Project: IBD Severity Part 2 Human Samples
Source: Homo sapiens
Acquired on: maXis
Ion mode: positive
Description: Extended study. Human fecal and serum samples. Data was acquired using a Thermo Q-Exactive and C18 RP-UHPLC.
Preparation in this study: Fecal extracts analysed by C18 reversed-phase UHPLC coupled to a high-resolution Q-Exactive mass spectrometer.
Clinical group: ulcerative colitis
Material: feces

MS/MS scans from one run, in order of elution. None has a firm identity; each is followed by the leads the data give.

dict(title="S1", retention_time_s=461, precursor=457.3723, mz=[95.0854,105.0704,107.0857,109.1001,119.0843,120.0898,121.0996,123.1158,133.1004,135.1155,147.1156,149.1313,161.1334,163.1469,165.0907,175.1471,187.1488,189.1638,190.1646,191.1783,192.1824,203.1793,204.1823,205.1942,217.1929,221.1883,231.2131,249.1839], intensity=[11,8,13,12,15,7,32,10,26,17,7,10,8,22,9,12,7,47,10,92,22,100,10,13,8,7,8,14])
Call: Tentatively Oleanolic acid, CC1(C)CCC2(C(=O)O)CCC3(C)C(=CCC4C5(C)CCC(O)C(C)(C)C5CCC43C)C2C1 or a related isomer (C30H48O3, [M+H]+). Class: Prenol lipids. (p = 0.68).
Fragment ions: 95.0854 C7H11+; 105.0704 C8H9+; 107.0857 C8H11+; 109.1001 C8H13+; 119.0843 C9H11+; 121.0996 C9H13+; 123.1158 C9H15+; 133.1004 C10H13+; 135.1155 C10H15+; 147.1156 C11H15+; 149.1313 C11H17+; 161.1334 C12H17+; 163.1469 C12H19+; 165.0907 C10H13O2+; 175.1471 C13H19+; 187.1488 C14H19+; 189.1638 C14H21+; 191.1783 C14H23+; 203.1793 C15H23+; 205.1942 C15H25+; 217.1929 C16H25+; 221.1883 C15H25O+; 249.1839 C16H25O2+
Possible structures for C30H48O3 [M+H]+ (probability): Oleanolic acid, CC1(C)CCC2(C(=O)O)CCC3(C)C(=CCC4C5(C)CCC(O)C(C)(C)C5CCC43C)C2C1, p=0.21; Ursolic acid, CC1CCC2(C(=O)O)CCC3(C)C(=CCC4C5(C)CCC(O)C(C)(C)C5CCC43C)C2C1C, p=0.12; Katonic acid, CC1(C(=O)O)CCC2(C)CCC3(C)C(=CCC4C5(C)CCC(O)C(C)(C)C5CCC43C)C2C1, p=0.07; Ursolic acid (Malol), CC1CC(C(=O)O)C2CCC3(C)C(=CCC4C5(C)CCC(O)C(C)(C)C5CCC43C)C2C1C, p=0.05; Oleanolic Acid (Caryophyllin), CC1(C)CC(C(=O)O)C2CCC3(C)C(=CCC4C5(C)CCC(O)C(C)(C)C5CCC43C)C2C1, p=0.05; none of these, p=0.50

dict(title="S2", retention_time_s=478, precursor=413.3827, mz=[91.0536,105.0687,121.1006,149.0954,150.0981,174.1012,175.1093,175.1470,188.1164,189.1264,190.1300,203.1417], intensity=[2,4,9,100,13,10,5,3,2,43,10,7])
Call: Tentatively alpha-Tocopherol, Cc1c(C)c2c(c(C)c1O)CCC(C)(CCCC(C)CCCC(C)CCCC(C)C)O2 or a related isomer (C29H50O2, [M+H-H2O]+). Class: Prenol lipids. (p = 0.59).
Fragment ions: 121.1006 C9H13+; 149.0954 C10H13O+; 175.1093 C12H15O+; 189.1264 C13H17O+; 203.1417 C14H19O+
Possible structures (probability): alpha-Tocopherol, Cc1c(C)c2c(c(C)c1O)CCC(C)(CCCC(C)CCCC(C)CCCC(C)C)O2 as [M+H-H2O]+, p=0.59; 2,5,7,8-tetramethyl-2-(4,8,12-trimethyltridecyl)chromene, Cc1cc(C)c2c(c1C)OC(C)(CCCC(C)CCCC(C)CCCC(C)C)C=C2 as [M+H]+ (in silico), p=0.04; 2-hexadecyl-2,5,7,8-tetramethyl-3,4-dihydrochromen-6-ol, CCCCCCCCCCCCCCCCC1(C)CCc2c(C)c(O)c(C)c(C)c2O1 as [M+H-H2O]+, p=0.03; Cc1cc(C)c2c(c1C)OC(C)(CCCC(C)CCCC(C)CCCC(C)C)C(O)C2 as [M+H-H2O]+, p=0.03; Cc1c(C)c2c(c(C)c1O)CC(C)(CCCC(C)CCCC(C)CCCC(C)C)OC2 as [M+H-H2O]+, p=0.03; none of these, p=0.28

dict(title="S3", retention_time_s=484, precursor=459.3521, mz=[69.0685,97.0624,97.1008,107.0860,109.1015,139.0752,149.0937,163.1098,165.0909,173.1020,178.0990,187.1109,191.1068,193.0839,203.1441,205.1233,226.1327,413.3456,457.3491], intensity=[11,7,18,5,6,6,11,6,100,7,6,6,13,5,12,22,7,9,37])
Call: Ion formula probably C29H47O4+. This scan alone may not settle the call. (p = 0.61).
Fragment ions: 69.0685 C5H9+; 97.0624 C6H9O+; 97.1008 C7H13+; 107.0860 C8H11+; 109.1015 C8H13+; 139.0752 C8H11O2+; 149.0937 C10H13O+; 163.1098 C11H15O+; 165.0909 C10H13O2+; 187.1109 C13H15O+; 191.1068 C12H15O2+; 193.0839 C11H13O3+; 203.1441 C14H19O+; 205.1233 C13H17O2+
Possible structures for C29H46O4 [M+H]+ (probability): CC(=CCCC(C)CCCC(C)CCCC1(C)CCc2c(C)c(O)c(C)c(C)c2O1)C(=O)O (in silico), p=0.07; Cc1c(C)c2c(c(C=O)c1O)CCC(C)(C(=O)CCC(C)CCCC(C)CCCC(C)C)O2, p=0.05; none of these, p=0.88

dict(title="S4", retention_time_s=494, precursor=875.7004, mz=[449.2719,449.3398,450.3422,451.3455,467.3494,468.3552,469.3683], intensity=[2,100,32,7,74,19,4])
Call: Ion formula probably C58H92NaO4+. Another ion of the same compound would help confirm this. (p = 0.67).
Fragment ions: 469.3683 C31H49O3+

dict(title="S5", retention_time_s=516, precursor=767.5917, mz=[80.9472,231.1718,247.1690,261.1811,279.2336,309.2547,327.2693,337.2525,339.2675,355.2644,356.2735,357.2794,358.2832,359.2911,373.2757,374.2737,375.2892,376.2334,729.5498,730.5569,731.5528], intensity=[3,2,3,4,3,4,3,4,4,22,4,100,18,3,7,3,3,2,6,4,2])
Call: Ion formula probably C48H79O7+. This scan alone may not settle the call. (p = 0.53).
Fragment ions: 261.1811 C17H25O2+; 355.2644 C24H35O2+; 357.2794 C24H37O2+; 373.2757 C24H37O3+

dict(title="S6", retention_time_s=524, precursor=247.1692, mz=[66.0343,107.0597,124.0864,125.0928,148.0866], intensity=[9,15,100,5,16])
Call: Ion formula probably C12H19N6+. This scan alone may not settle the call. (p = 0.72).
Fragment ions: 66.0343 C4H4N+; 107.0597 C6H7N2+; 124.0864 C6H10N3+; 148.0866 C8H10N3+

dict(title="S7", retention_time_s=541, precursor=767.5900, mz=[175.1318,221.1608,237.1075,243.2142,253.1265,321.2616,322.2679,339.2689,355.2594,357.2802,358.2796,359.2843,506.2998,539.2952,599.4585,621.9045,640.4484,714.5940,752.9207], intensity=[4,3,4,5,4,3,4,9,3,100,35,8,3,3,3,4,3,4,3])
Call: Likely formula C48H78O7 ([M+H]+, ion C48H79O7+). This scan alone may not settle the call. (p = 0.73).
Fragment ions: 175.1318 C9H19O3+; 253.1265 C10H21O7+; 339.2689 C24H35O+; 357.2802 C24H37O2+
Possible structures for C48H78O7 [M+H]+ (probability): CC(CCC(=O)OC1CCC2(C)C(C1)CC(O)C1C2CCC2(C)C(C(C)CCC(=O)O)CCC12)C1CCC2C3C(O)CC4CC(O)CCC4(C)C3CCC12C, p=0.08; CC(CCC(=O)OC1CCC2(C)C(CCC3C2CC(O)C2(C)C(C(C)CCC(=O)O)CCC32)C1)C1CCC2C3CCC4CC(O)CCC4(C)C3CC(O)C12C, p=0.06; none of these, p=0.86

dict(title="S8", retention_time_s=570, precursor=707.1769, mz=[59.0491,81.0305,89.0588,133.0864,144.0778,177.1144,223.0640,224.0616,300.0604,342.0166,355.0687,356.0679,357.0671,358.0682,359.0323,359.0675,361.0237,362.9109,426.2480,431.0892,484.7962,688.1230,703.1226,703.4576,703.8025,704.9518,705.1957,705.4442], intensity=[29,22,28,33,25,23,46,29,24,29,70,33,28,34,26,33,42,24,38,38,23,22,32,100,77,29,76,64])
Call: Ion formula probably C30H36NaO18+. Another ion of the same compound would help confirm this.

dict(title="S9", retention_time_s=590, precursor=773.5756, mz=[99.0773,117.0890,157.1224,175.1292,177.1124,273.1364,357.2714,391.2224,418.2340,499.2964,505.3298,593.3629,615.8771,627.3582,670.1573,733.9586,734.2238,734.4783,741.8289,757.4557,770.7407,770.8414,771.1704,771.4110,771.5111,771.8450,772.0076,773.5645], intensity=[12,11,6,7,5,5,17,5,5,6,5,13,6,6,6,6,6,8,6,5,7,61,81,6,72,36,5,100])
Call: Ion formula probably C48H78NaO6+. Another ion of the same compound would help confirm this. Much of the strong signal is not assigned to this ion.

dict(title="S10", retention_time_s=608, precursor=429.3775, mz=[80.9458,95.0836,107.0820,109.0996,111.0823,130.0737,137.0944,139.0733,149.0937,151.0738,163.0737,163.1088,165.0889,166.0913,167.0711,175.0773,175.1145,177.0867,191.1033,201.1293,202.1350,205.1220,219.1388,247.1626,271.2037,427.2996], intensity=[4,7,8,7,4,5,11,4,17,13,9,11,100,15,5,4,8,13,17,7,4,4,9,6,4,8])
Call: Ion formula probably C29H49O2+. This scan alone may not settle the call. (p = 0.86).
Fragment ions: 95.0836 C7H11+; 109.0996 C8H13+; 137.0944 C9H13O+; 149.0937 C10H13O+; 151.0738 C9H11O2+; 163.0737 C10H11O2+; 165.0889 C10H13O2+; 191.1033 C12H15O2+; 205.1220 C13H17O2+; 219.1388 C14H19O2+
Possible structures for C29H48O2 [M+H]+ (probability): C=C(C)CCCC(C)CCCC(C)CCCC1(C)CCc2c(C)c(O)c(C)c(C)c2O1, p=0.30; C=C(C)C(CCC(C)CCCC(C)C)CCC1(C)CCc2c(C)c(O)c(C)c(C)c2O1, p=0.03; none of these, p=0.67

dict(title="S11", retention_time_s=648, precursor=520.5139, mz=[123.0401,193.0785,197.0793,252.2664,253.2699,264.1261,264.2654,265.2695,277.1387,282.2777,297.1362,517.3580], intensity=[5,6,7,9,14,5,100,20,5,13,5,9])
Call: Tentatively the lipid Cer 34:1;O2 (C34H67NO3, [M+H-H2O]+). Another ion of the same compound would help confirm this. (p = 0.52).
Fragment ions: 252.2664 C17H34N+; 264.2654 C18H34N+; 282.2777 C18H36NO+
